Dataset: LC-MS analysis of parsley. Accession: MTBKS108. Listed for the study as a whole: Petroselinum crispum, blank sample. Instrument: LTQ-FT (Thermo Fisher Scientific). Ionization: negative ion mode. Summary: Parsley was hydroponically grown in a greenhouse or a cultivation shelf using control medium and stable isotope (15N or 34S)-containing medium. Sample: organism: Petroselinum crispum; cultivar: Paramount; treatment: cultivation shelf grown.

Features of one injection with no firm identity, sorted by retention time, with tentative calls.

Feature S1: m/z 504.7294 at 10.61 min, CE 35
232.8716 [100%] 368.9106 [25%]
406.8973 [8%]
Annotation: Likely inorganic or metal-containing ion.

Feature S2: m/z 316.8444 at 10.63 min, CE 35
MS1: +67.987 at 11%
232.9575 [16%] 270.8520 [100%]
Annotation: Likely inorganic or metal-containing ion. A better scan would help confirm this.

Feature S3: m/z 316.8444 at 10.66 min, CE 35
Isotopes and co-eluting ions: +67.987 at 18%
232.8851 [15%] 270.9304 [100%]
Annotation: Likely inorganic or metal-containing ion. A better scan would help confirm this.

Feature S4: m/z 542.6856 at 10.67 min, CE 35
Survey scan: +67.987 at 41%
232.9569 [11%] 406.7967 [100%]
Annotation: Likely inorganic or metal-containing ion.

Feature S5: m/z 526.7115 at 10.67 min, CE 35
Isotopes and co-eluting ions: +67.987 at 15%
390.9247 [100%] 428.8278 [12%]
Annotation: Likely inorganic or metal-containing ion.

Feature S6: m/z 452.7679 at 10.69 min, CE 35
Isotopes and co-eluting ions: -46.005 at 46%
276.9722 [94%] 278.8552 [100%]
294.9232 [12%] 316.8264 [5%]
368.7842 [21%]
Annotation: Likely inorganic or metal-containing ion.

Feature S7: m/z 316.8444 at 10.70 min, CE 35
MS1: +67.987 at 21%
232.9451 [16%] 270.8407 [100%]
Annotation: Likely inorganic or metal-containing ion. A better scan would help confirm this.

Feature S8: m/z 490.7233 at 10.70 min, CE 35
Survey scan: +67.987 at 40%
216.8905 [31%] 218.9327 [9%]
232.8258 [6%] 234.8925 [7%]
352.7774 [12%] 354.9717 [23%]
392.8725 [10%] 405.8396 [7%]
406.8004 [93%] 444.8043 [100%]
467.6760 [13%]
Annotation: Likely inorganic or metal-containing ion.

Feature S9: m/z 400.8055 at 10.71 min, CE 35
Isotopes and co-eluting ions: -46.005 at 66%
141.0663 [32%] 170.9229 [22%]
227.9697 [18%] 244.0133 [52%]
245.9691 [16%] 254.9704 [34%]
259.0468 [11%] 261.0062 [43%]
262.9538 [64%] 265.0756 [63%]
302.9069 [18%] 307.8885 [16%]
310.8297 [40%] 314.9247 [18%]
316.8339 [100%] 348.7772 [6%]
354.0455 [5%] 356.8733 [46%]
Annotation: Likely inorganic or metal-containing ion.

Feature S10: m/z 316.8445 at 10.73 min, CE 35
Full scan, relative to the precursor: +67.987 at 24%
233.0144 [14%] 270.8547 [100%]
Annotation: Likely inorganic or metal-containing ion. A better scan would help confirm this.

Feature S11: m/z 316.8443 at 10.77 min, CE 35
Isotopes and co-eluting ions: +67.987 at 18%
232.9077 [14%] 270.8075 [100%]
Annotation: Likely inorganic or metal-containing ion. A better scan would help confirm this.

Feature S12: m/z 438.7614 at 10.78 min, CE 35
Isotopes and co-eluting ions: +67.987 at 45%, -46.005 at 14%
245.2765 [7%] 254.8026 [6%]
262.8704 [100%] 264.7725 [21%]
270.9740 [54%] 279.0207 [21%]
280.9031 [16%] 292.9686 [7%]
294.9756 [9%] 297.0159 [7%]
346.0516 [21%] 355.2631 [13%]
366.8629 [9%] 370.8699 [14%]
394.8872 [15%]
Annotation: Likely inorganic or metal-containing ion.

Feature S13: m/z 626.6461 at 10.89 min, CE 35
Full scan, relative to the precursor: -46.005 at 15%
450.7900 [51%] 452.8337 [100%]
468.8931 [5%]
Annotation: Likely inorganic or metal-containing ion.

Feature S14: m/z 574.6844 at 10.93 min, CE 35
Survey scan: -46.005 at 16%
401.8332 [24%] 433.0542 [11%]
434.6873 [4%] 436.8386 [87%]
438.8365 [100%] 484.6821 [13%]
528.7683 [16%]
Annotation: Likely inorganic or metal-containing ion.

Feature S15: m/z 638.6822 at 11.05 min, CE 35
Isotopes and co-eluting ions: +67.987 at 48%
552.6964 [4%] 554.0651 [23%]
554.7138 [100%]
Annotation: Ion formula probably C42H88NO2-. Some main peaks are unassigned, so the spectrum may be mixed.
